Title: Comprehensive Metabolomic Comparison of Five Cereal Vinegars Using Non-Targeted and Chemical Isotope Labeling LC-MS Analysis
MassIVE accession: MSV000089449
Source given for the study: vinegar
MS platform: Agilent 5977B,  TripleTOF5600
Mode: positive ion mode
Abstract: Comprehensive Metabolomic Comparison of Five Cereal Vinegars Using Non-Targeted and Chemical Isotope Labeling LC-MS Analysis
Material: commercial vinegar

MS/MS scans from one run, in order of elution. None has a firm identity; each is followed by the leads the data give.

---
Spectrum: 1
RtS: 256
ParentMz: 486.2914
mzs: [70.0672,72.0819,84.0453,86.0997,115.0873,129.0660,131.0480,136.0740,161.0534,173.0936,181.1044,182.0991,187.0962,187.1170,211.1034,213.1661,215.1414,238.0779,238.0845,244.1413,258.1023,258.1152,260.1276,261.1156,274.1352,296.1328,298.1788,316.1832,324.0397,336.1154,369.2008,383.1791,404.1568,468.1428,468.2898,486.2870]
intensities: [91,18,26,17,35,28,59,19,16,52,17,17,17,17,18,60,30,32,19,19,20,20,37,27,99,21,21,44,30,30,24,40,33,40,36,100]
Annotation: Low-mass fragments fit 115.0873 C5H11N2O+, 84.0453 C4H6NO+, 72.0819 C4H10N+. Often a marker: 84.0453 (glutamate or glutamine fragment); isomers are possible.

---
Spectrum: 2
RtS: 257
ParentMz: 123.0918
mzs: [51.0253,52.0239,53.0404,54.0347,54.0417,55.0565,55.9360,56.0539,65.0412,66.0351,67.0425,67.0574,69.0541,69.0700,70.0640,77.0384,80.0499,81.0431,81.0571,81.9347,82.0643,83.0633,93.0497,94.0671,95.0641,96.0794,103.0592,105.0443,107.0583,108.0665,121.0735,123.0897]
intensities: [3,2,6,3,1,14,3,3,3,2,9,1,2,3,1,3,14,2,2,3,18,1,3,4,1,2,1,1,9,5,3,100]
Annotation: Low-mass fragments fit 80.0499 C5H6N+, 77.0384 C6H5+, 69.0700 C5H9+, 54.0347 C3H4N+.

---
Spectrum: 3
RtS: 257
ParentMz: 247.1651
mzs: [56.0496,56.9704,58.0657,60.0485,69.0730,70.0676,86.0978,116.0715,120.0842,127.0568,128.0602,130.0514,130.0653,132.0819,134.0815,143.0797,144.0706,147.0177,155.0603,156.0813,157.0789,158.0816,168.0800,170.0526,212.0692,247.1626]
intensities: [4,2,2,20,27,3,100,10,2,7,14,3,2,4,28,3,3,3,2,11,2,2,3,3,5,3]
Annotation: Ion C11H23N2O4+, likely [M+H]+ of C11H22N2O4; structure open.

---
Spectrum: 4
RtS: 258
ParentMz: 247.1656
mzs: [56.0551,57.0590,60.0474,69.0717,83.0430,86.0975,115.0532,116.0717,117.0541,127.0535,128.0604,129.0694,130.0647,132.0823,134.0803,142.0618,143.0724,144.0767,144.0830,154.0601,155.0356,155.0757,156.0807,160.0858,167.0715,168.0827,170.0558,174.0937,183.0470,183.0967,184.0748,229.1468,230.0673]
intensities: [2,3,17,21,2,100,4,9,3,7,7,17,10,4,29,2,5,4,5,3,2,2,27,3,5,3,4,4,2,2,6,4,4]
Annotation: Ion C11H23N2O4+, likely [M+H]+ of C11H22N2O4; structure open. Class: Carboxylic acids and derivatives.
Peak formulas, by exact mass: 86.0975 = C5H12N+; 115.0532 = C9H7+; 116.0717 = C5H10NO2+; 127.0535 = C10H7+; 129.0694 = C10H9+; 130.0647 = C9H8N+; 134.0803 = C5H12NO3+

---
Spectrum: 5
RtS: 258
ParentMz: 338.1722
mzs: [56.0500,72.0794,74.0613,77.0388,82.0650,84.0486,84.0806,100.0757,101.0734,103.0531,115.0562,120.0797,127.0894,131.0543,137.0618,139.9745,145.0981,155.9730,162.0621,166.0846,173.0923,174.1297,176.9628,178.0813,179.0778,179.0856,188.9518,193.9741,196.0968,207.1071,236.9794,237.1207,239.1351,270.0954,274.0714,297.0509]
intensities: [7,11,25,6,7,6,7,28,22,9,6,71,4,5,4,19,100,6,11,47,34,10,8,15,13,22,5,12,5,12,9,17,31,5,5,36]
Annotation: [M+H]+ of C16H23N3O5; a weak lead is Thr-Ala-Phe, CC(NC(=O)C(N)C(C)O)C(=O)NC(Cc1ccccc1)C(=O)O or something close to it.
Candidates for C16H23N3O5 [M+H]+, with the chance of each: Thr-Ala-Phe, CC(NC(=O)C(N)C(C)O)C(=O)NC(Cc1ccccc1)C(=O)O (20%); none of these (80%)
Peak formulas, by exact mass: 56.0500 = C3H6N+; 77.0388 = C6H5+; 82.0650 = C5H8N+; 84.0806 = C5H10N+; 100.0757 = C5H10NO+; 103.0531 = C8H7+; 120.0797 = C8H10N+; 145.0981 = C6H13N2O2+; 173.0923 = C7H13N2O3+; 178.0813 = C5H12N3O4+; 179.0856 = C14H11+; 196.0968 = C10H14NO3+

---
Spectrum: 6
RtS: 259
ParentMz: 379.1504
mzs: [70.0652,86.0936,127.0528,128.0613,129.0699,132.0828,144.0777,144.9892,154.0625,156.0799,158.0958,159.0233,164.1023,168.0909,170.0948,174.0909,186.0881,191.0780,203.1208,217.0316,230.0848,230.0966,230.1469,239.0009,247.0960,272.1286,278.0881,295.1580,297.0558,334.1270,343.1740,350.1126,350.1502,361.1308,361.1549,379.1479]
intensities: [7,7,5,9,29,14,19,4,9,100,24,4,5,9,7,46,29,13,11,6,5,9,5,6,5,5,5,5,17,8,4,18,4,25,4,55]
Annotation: Low-mass fragments fit 129.0699 C10H9+, 70.0652 C4H8N+. Ranked ion formulas (unconfirmed): C18H23N2O7+ (score 0.19, explains 74%).

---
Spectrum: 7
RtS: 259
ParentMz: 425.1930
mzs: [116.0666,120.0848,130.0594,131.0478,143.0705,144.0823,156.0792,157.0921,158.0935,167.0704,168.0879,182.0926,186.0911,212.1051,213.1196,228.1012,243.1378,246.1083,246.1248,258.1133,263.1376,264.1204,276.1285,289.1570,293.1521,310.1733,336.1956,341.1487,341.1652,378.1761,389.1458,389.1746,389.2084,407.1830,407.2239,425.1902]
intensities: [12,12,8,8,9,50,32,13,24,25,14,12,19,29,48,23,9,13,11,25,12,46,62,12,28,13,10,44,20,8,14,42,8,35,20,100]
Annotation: Losses from the precursor: H2O to 407.1830, 2 H2O to 389.1746, C5H8O4 to 293.1521.

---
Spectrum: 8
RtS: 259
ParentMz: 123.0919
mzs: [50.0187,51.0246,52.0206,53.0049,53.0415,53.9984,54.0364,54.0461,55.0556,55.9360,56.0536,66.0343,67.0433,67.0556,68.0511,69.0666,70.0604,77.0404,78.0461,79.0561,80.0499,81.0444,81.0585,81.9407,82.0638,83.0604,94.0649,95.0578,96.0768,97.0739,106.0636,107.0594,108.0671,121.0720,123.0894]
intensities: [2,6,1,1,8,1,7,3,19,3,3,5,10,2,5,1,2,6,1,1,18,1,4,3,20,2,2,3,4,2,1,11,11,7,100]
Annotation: Low-mass fragments fit 94.0649 C6H8N+, 83.0604 C4H7N2+, 80.0499 C5H6N+, 66.0343 C4H4N+.

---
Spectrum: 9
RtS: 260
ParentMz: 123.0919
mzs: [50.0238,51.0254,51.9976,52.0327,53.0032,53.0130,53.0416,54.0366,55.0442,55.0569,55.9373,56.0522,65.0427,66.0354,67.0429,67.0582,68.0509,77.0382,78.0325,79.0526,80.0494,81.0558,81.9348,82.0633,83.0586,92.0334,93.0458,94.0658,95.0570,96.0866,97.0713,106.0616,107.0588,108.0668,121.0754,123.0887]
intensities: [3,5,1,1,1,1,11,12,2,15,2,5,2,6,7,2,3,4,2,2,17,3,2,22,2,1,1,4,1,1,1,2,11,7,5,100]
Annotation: Low-mass fragments fit 94.0658 C6H8N+, 80.0494 C5H6N+, 77.0382 C6H5+.

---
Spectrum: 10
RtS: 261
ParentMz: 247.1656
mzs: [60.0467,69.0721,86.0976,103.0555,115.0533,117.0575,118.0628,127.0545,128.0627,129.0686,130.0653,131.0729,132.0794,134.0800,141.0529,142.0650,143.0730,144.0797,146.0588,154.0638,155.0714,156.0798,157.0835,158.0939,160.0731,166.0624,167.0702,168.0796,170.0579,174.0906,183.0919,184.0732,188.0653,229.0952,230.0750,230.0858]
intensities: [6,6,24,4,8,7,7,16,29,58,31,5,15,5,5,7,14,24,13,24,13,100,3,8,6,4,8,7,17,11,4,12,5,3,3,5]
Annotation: Ion C11H23N2O4+, likely [M+H]+ of C11H22N2O4; structure open.

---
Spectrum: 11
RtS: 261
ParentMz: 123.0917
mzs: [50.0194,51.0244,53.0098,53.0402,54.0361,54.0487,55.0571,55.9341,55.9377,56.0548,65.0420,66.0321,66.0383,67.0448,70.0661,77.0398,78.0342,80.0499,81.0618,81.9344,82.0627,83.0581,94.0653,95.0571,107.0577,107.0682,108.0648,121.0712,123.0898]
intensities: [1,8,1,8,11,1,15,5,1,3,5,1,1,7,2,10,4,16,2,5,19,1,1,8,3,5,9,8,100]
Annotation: Losses from the precursor: C2H7N to 78.0342. Low-mass fragments fit 94.0653 C6H8N+, 80.0499 C5H6N+, 78.0342 C5H4N+, 70.0661 C4H8N+.

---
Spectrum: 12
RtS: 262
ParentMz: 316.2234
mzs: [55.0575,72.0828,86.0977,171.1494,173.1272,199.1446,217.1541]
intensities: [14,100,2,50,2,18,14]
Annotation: The ion is C15H30N3O4+. Some main peaks are unassigned, so the spectrum may be mixed.

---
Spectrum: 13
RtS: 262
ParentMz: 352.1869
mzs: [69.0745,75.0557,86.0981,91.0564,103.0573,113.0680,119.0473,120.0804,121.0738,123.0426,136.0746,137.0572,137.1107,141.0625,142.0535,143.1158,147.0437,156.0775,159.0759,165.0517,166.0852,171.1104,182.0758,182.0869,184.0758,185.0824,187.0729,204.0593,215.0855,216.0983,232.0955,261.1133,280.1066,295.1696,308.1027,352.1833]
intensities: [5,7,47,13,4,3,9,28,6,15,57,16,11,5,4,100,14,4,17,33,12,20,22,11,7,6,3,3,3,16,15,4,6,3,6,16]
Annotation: The ion is C17H26N3O5+.
Peak formulas, by exact mass: 75.0557 = C2H7N2O+; 120.0804 = C8H10N+; 123.0426 = C5H5N3O+•; 136.0746 = C8H10NO+; 137.0572 = C6H7N3O+•; 147.0437 = C9H7O2+; 156.0775 = C6H10N3O2+; 159.0759 = C6H11N2O3+; 165.0517 = C4H9N2O5+; 166.0852 = C9H12NO2+; 184.0758 = C12H10NO+; 216.0983 = C8H14N3O4+; 232.0955 = C13H14NO3+; 352.1833 = C17H26N3O5+ (precursor)

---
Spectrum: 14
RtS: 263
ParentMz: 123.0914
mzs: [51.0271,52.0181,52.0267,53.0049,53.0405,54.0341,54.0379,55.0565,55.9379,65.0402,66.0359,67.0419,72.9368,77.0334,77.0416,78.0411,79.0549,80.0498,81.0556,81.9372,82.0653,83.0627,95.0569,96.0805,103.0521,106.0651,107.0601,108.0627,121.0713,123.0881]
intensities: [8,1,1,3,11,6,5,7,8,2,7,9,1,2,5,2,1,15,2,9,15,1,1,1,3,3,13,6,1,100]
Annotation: Losses from the precursor: NH3 to 106.0651. Low-mass fragments fit 107.0601 C6H7N2+, 106.0651 C7H8N+, 96.0805 C6H10N+, 82.0653 C5H8N+, 80.0498 C5H6N+, 79.0549 C6H7+, 54.0341 C3H4N+. Ranked ion formulas (unconfirmed): C7H11N2+ (score 0.37, explains 37%). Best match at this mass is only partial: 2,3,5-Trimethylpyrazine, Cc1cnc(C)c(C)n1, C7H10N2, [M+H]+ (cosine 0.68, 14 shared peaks).

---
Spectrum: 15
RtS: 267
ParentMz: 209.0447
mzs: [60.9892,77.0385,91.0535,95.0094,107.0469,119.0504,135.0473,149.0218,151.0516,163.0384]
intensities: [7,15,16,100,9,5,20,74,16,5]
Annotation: Ion formula probably C10H9O5+. Some main peaks are unassigned, so the spectrum may be mixed.

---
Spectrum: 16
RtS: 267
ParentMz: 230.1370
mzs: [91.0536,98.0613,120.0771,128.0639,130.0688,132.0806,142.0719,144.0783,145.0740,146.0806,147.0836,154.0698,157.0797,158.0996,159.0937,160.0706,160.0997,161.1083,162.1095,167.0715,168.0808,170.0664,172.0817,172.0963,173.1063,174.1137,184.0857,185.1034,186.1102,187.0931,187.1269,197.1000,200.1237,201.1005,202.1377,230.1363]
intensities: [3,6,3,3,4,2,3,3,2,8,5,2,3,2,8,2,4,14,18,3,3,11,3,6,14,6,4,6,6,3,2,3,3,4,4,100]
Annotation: Ion formula probably C14H17N2O+. What was isolated is the M+1 isotope of that ion.
